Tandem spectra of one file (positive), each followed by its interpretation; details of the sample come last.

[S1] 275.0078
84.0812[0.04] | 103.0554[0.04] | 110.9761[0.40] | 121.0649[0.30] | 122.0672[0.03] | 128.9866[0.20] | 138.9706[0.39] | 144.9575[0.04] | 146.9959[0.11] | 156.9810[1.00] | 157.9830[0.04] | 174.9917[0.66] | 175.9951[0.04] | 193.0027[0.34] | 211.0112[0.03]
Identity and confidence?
Likely metal adduct ion. (p = 0.84). It comes off at 0.4 min.

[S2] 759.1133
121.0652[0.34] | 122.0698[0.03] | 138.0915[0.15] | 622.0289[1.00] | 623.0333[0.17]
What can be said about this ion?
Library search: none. Formula: undetermined. Small ions: 138.0915 C8H12NO+, 121.0652 C8H9O+. It comes off at 0.5 min.

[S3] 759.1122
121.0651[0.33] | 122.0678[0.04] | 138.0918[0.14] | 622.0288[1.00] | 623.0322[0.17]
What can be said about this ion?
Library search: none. Formula: undetermined. Small ions: 138.0918 C8H12NO+, 121.0651 C8H9O+. It comes off at 0.5 min.

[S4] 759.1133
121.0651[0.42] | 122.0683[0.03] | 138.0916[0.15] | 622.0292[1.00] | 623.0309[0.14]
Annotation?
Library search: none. Formula: undetermined. Small ions: 138.0916 C8H12NO+, 121.0651 C8H9O+. It comes off at 0.5 min.

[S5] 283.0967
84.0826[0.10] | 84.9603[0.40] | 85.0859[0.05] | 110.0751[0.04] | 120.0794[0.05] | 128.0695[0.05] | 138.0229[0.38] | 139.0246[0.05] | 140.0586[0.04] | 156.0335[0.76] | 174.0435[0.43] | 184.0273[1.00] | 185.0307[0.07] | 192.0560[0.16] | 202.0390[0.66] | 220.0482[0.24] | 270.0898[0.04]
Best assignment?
Probably not a sample metabolite as such: calcium adduct ion, CaC11H19N2O4+. (p = 0.78). It comes off at 0.8 min.

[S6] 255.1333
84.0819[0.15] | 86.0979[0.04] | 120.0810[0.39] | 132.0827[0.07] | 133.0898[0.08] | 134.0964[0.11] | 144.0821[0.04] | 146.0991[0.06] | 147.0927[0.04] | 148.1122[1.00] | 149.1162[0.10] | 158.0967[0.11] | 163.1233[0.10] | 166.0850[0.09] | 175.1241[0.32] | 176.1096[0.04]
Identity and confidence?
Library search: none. Formula: undetermined. Small ions: 163.1233 C10H15N2+, 148.1122 C10H14N+, 134.0964 C9H12N+, 120.0810 C8H10N+. It comes off at 1.2 min.

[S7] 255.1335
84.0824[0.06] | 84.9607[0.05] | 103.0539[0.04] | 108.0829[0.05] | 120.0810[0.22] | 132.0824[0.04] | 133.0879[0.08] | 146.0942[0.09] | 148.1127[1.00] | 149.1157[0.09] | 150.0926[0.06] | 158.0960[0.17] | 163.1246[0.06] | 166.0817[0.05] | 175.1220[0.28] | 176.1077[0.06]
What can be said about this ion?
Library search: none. Ranked ion formulas (unconfirmed): C12H19N2O4+ 0.12. Small ions: 148.1127 C10H14N+, 120.0810 C8H10N+. It comes off at 1.3 min.

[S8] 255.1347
84.0809[0.20] (C5H10N+) | 84.9615[0.05] | 85.0849[0.07] | 107.0735[0.06] | 113.9646[0.06] | 120.0804[0.21] (C8H10N+) | 122.0589[0.11] | 133.0873[0.13] | 134.0970[0.08] (C9H12N+) | 146.0928[0.08] | 147.1012[0.05] (C7H15O3+) | 148.0755[0.07] (C9H10NO+) | 148.1115[1.00] (C10H14N+) | 149.1153[0.11] | 150.0921[0.06] (C9H12NO+) | 158.0974[0.10] (C11H12N+) | 159.1012[0.06] (C8H15O3+) | 163.1214[0.10] | 164.1102[0.07] | 175.1229[0.20] (C11H15N2+)
Identity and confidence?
Ion C12H19N2O4+, likely [M+H]+ of C12H18N2O4; structure open. (p = 0.88). It comes off at 1.4 min.
Structure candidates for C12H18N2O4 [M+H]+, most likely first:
pyrraline, NC(CCCCn1c(C=O)ccc1CO)C(=O)O 30%
other 70%

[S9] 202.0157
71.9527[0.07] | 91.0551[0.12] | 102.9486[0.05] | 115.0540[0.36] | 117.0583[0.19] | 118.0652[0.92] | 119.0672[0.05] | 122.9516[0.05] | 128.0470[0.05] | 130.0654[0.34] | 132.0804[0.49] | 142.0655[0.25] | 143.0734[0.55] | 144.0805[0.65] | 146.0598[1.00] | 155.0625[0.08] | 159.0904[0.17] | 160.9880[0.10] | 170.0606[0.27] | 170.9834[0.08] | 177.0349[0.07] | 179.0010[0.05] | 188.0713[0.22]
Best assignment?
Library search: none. Formula: undetermined. It comes off at 1.5 min.

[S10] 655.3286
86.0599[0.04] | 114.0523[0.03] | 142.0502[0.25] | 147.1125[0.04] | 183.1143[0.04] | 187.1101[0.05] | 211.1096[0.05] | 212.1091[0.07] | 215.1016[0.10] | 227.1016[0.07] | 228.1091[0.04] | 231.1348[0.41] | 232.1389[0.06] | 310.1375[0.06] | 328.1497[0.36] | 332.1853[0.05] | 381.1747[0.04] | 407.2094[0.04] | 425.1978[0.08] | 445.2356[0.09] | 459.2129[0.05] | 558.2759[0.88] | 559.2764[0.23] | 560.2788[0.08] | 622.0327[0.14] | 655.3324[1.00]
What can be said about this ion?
Ion C29H47N6O11+, likely [M+H]+ of C29H46N6O11; structure open. It comes off at 1.8 min.

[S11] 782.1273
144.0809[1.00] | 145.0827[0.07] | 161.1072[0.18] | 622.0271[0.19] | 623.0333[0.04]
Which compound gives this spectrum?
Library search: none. Formula: undetermined. Small ions: 161.1072 C10H13N2+, 144.0809 C10H10N+. It comes off at 1.9 min.

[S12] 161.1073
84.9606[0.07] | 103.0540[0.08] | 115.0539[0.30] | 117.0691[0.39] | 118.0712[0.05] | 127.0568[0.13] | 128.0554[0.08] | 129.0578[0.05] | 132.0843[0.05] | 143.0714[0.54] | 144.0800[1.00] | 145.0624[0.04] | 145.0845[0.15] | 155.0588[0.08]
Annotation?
Composition C10H13N2+; not identified further. Another ion of the same compound would help confirm this. It comes off at 2.0 min.

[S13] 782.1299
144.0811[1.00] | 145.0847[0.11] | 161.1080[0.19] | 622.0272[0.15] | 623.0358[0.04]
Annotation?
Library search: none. Formula: undetermined. Small ions: 161.1080 C10H13N2+, 144.0811 C10H10N+. It comes off at 2.0 min.

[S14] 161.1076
103.0551[0.07] (C8H7+) | 115.0539[0.25] (C9H7+) | 116.0546[0.06] | 117.0690[0.22] | 118.0660[0.03] | 127.0551[0.09] | 128.0505[0.06] | 130.0656[0.04] | 142.0642[0.03] | 143.0726[0.51] (C10H9N+•) | 144.0812[1.00] (C10H10N+) | 145.0837[0.12]
Which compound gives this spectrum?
[M+H]+ of C10H12N2, probably Tryptamine, NCCc1c[nH]c2ccccc12. Class: Indoles and derivatives. (p = 0.83). It comes off at 2.1 min.
Structure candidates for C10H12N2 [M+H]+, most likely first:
Tryptamine, NCCc1c[nH]c2ccccc12 83%
other 17%

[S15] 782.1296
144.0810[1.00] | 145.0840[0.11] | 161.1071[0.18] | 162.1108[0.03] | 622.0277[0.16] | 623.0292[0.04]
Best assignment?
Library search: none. Formula: undetermined. Small ions: 161.1071 C10H13N2+, 144.0810 C10H10N+. It comes off at 2.1 min.

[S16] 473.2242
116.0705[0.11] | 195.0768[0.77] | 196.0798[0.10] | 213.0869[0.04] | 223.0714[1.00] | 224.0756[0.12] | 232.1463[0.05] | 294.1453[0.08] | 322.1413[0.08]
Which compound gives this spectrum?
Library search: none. Ranked ion formulas (unconfirmed): C20H33N4O9+ 0.15. Small ions: 116.0705 C5H10NO2+. It comes off at 2.4 min.

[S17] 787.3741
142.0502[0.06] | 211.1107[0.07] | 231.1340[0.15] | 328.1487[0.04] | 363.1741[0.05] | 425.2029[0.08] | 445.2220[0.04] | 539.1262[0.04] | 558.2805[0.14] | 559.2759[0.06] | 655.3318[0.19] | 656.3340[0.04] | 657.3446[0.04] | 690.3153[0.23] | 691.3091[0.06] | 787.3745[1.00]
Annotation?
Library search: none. Formula: undetermined. Mass differences fit C5H8O4 to 655.3318. Small ions: 142.0502 C6H8NO3+. It comes off at 2.4 min.

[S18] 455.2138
110.0719[0.04] | 116.0711[0.10] (C5H10NO2+) | 121.0791[0.03] | 122.0602[0.06] (C7H8NO+) | 129.1028[0.03] | 132.0659[0.12] (C5H10NO3+) | 166.0494[0.03] | 167.0820[0.03] | 173.0934[0.04] | 195.0767[0.92] (C9H11N2O3+) | 196.0794[0.12] | 213.0880[0.04] (C9H13N2O4+) | 223.0717[1.00] (C10H11N2O4+) | 224.0748[0.13] | 232.1435[0.03] | 260.1400[0.03] | 294.1452[0.14] (C14H20N3O4+) | 322.1379[0.07]
What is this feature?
Tentative composition C20H31N4O8+. The call may need more than this one scan. (p = 0.72). It comes off at 2.5 min.

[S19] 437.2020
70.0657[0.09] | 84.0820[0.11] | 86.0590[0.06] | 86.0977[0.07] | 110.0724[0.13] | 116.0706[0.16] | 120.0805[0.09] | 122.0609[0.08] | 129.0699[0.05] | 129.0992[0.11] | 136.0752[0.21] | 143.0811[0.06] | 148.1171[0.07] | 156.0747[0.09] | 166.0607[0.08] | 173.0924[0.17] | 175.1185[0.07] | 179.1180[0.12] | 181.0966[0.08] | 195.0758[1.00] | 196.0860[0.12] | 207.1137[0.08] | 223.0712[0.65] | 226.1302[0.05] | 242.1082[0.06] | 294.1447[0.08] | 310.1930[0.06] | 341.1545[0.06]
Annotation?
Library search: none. Formula: undetermined. Small ions: 173.0924 C7H13N2O3+, 129.0699 C10H9+, 120.0805 C8H10N+, 116.0706 C5H10NO2+, 70.0657 C4H8N+. It comes off at 2.6 min.

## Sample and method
Species: Acinonyx jubatus
MS platform: maXis
Preparation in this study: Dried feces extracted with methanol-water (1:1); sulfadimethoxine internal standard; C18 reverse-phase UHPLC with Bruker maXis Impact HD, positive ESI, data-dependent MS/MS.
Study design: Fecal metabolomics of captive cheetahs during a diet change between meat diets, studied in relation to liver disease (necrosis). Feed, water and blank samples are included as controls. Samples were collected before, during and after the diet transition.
Sample: method: C18 positive ESI maXis; health: healthy; material: feces; treatment: original diet (Special Beef)
Project: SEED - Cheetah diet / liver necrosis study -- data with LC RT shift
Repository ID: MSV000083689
